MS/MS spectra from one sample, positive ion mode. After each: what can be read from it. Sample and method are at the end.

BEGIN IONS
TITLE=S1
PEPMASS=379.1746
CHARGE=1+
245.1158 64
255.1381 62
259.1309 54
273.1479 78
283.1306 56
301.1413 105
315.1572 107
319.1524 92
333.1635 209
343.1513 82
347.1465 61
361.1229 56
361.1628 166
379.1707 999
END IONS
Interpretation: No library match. No formula scored well. Neutral losses: H2O to 361.1628, 2 H2O to 343.1513, C2H4O2 to 319.1524, CH2O2 + H2O to 315.1572. RT = 6.0 min

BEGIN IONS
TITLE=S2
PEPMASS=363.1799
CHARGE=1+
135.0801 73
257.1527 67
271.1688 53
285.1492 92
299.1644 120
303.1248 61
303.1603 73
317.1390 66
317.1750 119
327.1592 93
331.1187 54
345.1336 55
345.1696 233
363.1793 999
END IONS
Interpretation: C20H27O6+; most likely C20H26O6 as [M+H]+. No structure assigned. RT = 6.0 min

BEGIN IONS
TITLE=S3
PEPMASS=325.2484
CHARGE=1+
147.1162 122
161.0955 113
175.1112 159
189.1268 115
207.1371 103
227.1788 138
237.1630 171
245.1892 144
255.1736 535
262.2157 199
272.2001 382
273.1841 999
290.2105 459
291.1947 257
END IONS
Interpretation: Best ion formula, uncertain: C18H33N2O3+. This ion alone may not settle the call. Some main peaks are unassigned, so the spectrum may be mixed. RT = 6.1 min

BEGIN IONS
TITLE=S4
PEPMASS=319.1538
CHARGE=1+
213.1268 99 C15H17O+
227.1423 64 C16H19O+
231.1378 76 C15H19O2+
241.1216 189 C16H17O2+
245.0798 78 C14H13O4+
245.1156 63 C15H17O3+
255.1374 264 C17H19O2+
257.1530 63 C17H21O2+
259.1315 195 C16H19O3+
273.1475 228 C17H21O3+
283.1334 139
301.1442 492
301.1803 101
319.1537 999 precursor
END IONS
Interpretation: C18H23O5+; most likely C18H22O5 as [M+H]+. No structure assigned. Confidence 0.89. RT = 6.1 min

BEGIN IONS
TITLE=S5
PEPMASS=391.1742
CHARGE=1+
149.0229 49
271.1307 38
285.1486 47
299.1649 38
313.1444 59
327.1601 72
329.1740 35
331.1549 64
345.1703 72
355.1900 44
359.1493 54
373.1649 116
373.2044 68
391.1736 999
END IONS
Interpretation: C21H27O7+; most likely C21H26O7 as [M+H]+. No structure assigned. RT = 6.1 min

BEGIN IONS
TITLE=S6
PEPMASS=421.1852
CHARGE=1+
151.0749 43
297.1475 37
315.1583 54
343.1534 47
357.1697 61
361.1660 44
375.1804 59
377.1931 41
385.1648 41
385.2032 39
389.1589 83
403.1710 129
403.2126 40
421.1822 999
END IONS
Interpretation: Composition C22H29O8+; not identified further. RT = 6.1 min

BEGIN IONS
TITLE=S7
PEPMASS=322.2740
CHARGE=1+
69.0694 110 C5H9+
116.0701 34 C5H10NO2+
118.0856 133 C5H12NO2+
130.0859 140 C6H12NO2+
166.1586 46 C11H20N+
184.1325 189 C10H18NO2+
186.1482 201 C10H20NO2+
198.1483 104 C11H20NO2+
252.1952 280 C15H26NO2+
254.2108 516 C15H28NO2+
290.1384 42
294.1328 60
304.1578 40
322.2726 999 precursor
END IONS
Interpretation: C20H36NO2+; most likely C20H35NO2 as [M+H]+. No structure assigned. Confidence 0.85. RT = 6.1 min

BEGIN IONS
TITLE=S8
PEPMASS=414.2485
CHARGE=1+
123.1038 447
136.1113 462 C9H14N+
183.1025 102
204.1751 93
250.1809 125
268.2050 999 C19H26N+
286.2156 596 C19H28NO+
333.1698 92
368.1914 132
382.2761 147
396.1122 215
396.1895 155
396.2546 130
396.2995 120
END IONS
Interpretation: Best ion formula, uncertain: C21H36NO7+. This scan alone may not settle the call. Confidence 0.72. RT = 6.2 min

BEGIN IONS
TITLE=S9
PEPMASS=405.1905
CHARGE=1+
146.9842 56
299.1629 53 C19H23O3+
317.1365 51 C18H21O5+
323.1654 55
327.1569 68 C20H23O4+
341.1734 70 C21H25O4+
343.1867 56
345.1682 65 C20H25O5+
359.1833 90 C21H27O5+
361.1611 55
373.1243 71
387.1418 73
387.1788 138 C22H27O6+
405.1905 999 precursor
END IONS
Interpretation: C22H29O7+; most likely C22H28O7 as [M+H]+. No structure assigned. Confidence 0.80. RT = 6.2 min

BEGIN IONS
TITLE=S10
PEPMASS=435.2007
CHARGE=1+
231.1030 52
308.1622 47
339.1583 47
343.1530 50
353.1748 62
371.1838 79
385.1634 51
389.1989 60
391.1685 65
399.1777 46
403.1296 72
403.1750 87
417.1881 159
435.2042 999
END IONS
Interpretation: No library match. No formula scored well. Neutral losses: H2O to 417.1881, 2 H2O to 399.1777, CH2O2 + H2O to 371.1838. RT = 6.2 min

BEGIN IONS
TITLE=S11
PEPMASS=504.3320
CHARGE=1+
54.0353 20
56.0364 51
110.0960 587 C7H12N+
123.0792 17
161.0947 23
197.0935 17
207.0997 17
273.1104 17
324.2512 43 C19H34NO3+
430.3300 119 C27H44NO3+
476.3284 41
486.2076 42
486.3204 497 C29H44NO5+
504.3326 999 precursor
END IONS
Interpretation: C29H46NO6+; most likely C29H45NO6 as [M+H]+. No structure assigned. Confidence 0.89. RT = 6.2 min

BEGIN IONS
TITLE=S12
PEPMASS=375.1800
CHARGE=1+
176.1024 48
269.1529 42 C18H21O2+
283.1683 43 C19H23O2+
297.1474 51 C19H21O3+
301.1425 46 C18H21O4+
311.1633 70 C20H23O3+
315.1584 77 C19H23O4+
329.1735 109 C20H25O4+
339.1573 56 C21H23O4+
343.1545 51
357.1313 38
357.1683 142 C21H25O5+
357.2059 59
375.1770 999 precursor
END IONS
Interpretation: C21H27O6+; most likely C21H26O6 as [M+H]+. No structure assigned. Confidence 0.75. RT = 6.2 min

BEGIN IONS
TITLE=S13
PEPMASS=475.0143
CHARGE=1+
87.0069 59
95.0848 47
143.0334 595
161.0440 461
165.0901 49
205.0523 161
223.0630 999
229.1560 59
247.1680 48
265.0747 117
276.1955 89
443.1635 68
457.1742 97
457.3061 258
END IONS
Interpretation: Likely metal adduct ion. This scan alone may not settle the call. Confidence 0.72. RT = 6.2 min

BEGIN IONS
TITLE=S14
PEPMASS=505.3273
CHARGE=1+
72.0804 40
123.1159 27
143.0337 31
147.1164 29
157.1697 28
161.0444 47 C6H9O5+
239.0582 34
377.3509 69
389.2783 66 C23H37N2O3+
469.3048 100 C28H41N2O4+
473.1770 25
487.3155 999 C28H43N2O5+
487.4131 24
505.3277 591 precursor
END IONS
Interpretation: Composition C28H45N2O6+; not identified further. This scan alone may not settle the call. Confidence 0.95. RT = 6.3 min

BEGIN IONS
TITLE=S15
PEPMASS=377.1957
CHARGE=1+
271.1323 76 C17H19O3+
299.1284 83
299.1620 88 C19H23O3+
313.1422 88 C19H21O4+
313.1777 94 C20H25O3+
317.1374 86 C18H21O5+
331.1529 121 C19H23O5+
331.1890 97 C20H27O4+
333.1646 79
341.1723 113
345.1295 115
359.1458 149
359.1832 178 C21H27O5+
377.1923 999 precursor
END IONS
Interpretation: C21H29O6+; most likely C21H28O6 as [M+H]+. No structure assigned. Confidence 0.80. RT = 6.3 min.
Structure candidates for C21H28O6 [M+H]+, most likely first: picrasin B, COC1=C(C)C2CC(=O)OC3CC4C(C)CC(O)C(=O)C4(C)C(C1=O)C32C 0.29; COC1=CC(C)C2CC3OC(=O)CC4C(C)C(=O)C(O)C(C2(C)C1=O)C34C 0.14; not listed 0.57

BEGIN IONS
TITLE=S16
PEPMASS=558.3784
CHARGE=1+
62.0413 48
146.0958 7
148.1116 258 C10H14N+
149.1150 19
150.1272 74 C10H16N+
166.1220 8
430.2957 6
540.3668 24 C33H50NO5+
541.3701 6
558.3769 999 precursor
END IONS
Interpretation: Best ion formula, uncertain: C33H52NO6+. This ion alone may not settle the call. Confidence 0.51. RT = 6.4 min

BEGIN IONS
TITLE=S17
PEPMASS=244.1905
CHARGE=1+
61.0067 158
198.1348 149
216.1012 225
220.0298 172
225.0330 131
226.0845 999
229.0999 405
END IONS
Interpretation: Composition C13H26NO3+; not identified further. This scan alone may not settle the call. RT = 6.4 min

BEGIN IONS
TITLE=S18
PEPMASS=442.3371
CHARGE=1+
59.0488 529 C3H7O+
81.0694 80 C6H9+
117.0905 999 C6H13O2+
119.0852 82 C9H11+
175.1320 221 C9H19O3+
233.1741 89 C12H25O4+
347.1463 80
361.1628 79
388.2014 86
398.2011 111
403.2859 74
406.2089 146
424.1790 173
431.9997 63
END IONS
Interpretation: Likely PPG (7), CC(O)COC(C)COC(C)COC(C)COC(C)COC(C)COC(C)CO (C21H44O8, [M+NH4]+). Class: Organooxygen compounds. Confidence 0.83. RT = 6.5 min.
Structure candidates for C21H44O8 [M+NH4]+, most likely first: PPG (7), CC(O)COC(C)COC(C)COC(C)COC(C)COC(C)COC(C)CO 0.83; not listed 0.17

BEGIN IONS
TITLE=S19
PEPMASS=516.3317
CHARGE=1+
121.0647 10
149.0961 10
248.1646 18 C15H22NO2+
264.1592 11
266.1743 167 C15H24NO3+
292.0999 10
324.1596 12
382.2015 15
412.1566 12
416.2772 25 C25H38NO4+
466.1434 45
498.2426 10
498.3201 390 C30H44NO5+
516.3307 999 precursor
END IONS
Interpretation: Best ion formula, uncertain: C30H46NO6+. Confidence 0.78. RT = 6.5 min

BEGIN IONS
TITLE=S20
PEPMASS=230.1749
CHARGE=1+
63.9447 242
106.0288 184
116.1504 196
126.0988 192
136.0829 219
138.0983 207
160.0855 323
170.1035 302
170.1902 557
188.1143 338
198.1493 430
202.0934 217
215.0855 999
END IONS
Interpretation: Composition C12H24NO3+; not identified further. This scan alone may not settle the call. RT = 6.5 min

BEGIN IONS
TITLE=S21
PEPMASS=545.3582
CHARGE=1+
121.0643 12 C8H9O+
123.0796 10 C8H11O+
145.0999 10 C11H13+
149.0957 13 C10H13O+
173.0954 11 C12H13O+
177.0903 11 C11H13O2+
201.1264 11 C14H17O+
329.1344 13
499.2250 13
501.2417 12
513.3259 19
527.2193 18
527.3458 235 C31H47N2O5+
545.3568 999 precursor
END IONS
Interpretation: Best ion formula, uncertain: C31H49N2O6+. This scan alone may not settle the call. Confidence 0.79. RT = 6.6 min

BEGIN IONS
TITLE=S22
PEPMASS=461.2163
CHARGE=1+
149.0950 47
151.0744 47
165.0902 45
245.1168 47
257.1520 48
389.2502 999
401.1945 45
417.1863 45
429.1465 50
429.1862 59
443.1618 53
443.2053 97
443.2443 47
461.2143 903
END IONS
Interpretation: Composition C25H33O8+; not identified further. This scan alone may not settle the call. RT = 6.6 min

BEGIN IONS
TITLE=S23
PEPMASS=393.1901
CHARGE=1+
213.1266 40 C15H17O+
255.1379 40 C17H19O2+
283.1303 40
287.1630 58 C18H23O3+
297.1474 45 C19H21O3+
315.1576 57 C19H23O4+
329.1726 52 C20H25O4+
333.1668 63
347.1862 61
357.1667 41
361.1241 57
361.1613 67
375.1811 113
393.1874 999 precursor
END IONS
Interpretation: Best ion formula, uncertain: C21H29O7+. Confidence 0.87. RT = 6.6 min

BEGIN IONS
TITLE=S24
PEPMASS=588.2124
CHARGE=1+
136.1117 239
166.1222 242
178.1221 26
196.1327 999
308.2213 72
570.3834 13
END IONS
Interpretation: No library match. Tentative formulas, best first: C22H38NO17+, score 0.71. Assuming C22H38NO17+: main product ions: 308.2213 C18H30NO3+, 196.1327 C11H18NO2+, 166.1222 C10H16NO+, 136.1117 C9H14N+. RT = 6.6 min

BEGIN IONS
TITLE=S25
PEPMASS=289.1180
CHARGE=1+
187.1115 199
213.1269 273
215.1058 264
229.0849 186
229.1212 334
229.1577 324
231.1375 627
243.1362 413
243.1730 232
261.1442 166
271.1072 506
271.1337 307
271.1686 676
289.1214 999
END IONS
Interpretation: Composition C15H17N2O4+; not identified further. This scan alone may not settle the call. RT = 6.6 min

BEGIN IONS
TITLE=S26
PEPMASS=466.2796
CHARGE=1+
102.0545 69 C4H8NO2+
110.0961 93 C7H12N+
124.0750 26
142.0857 81 C7H12NO2+
222.1489 29
234.1490 85
302.1770 30
320.1848 67 C18H26NO4+
347.2193 29
416.3153 156
434.3267 73
448.0973 219
448.2684 999 C25H38NO6+
466.2782 461 precursor
END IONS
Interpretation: Best ion formula, uncertain: C25H40NO7+. Confidence 0.70. RT = 6.6 min

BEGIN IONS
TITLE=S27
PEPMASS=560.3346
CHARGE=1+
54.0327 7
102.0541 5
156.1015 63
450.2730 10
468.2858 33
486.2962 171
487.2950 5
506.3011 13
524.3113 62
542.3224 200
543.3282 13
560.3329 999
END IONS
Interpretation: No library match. Tentative formulas, best first: C28H51NO8P+, score 0.75; C33H47NNaO5+, score 0.24. The first would be C28H50NO8P as [M+H]+. Assuming C28H51NO8P+: peaks explained: 542.3224 C28H49NO7P+, 524.3113 C28H47NO6P+, 506.3011 C28H45NO5P+, 486.2962 C25H45NO6P+, 468.2858 C25H43NO5P+, 156.1015 C8H14NO2+. Neutral losses: H2O to 542.3224, 2 H2O to 524.3113. RT = 6.7 min

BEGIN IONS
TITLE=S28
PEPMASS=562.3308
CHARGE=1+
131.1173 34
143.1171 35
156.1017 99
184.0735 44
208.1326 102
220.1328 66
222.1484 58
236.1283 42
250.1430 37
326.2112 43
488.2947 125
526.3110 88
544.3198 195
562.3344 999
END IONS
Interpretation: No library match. No formula scored well. By mass alone: 156.1017 C8H14NO2+, 143.1171 C7H15N2O+, 131.1173 C6H15N2O+. RT = 6.7 min

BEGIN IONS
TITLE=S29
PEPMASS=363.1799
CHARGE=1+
215.1057 49 C14H15O2+
243.1341 47
257.1536 51 C17H21O2+
271.1682 68 C18H23O2+
285.1470 66 C18H21O3+
299.1627 83 C19H23O3+
303.1580 85 C18H23O4+
317.1735 97 C19H25O4+
327.1566 332
331.1145 69
331.1531 53 C19H23O5+
345.1676 130 C20H25O5+
345.2043 61
363.1767 999 precursor
END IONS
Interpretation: C20H27O6+; most likely C20H26O6 as [M+H]+. No structure assigned. Confidence 0.84. RT = 6.8 min

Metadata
Source given for the study: environmental samples
Acquired on: LTQ Orbitrap Elite
Study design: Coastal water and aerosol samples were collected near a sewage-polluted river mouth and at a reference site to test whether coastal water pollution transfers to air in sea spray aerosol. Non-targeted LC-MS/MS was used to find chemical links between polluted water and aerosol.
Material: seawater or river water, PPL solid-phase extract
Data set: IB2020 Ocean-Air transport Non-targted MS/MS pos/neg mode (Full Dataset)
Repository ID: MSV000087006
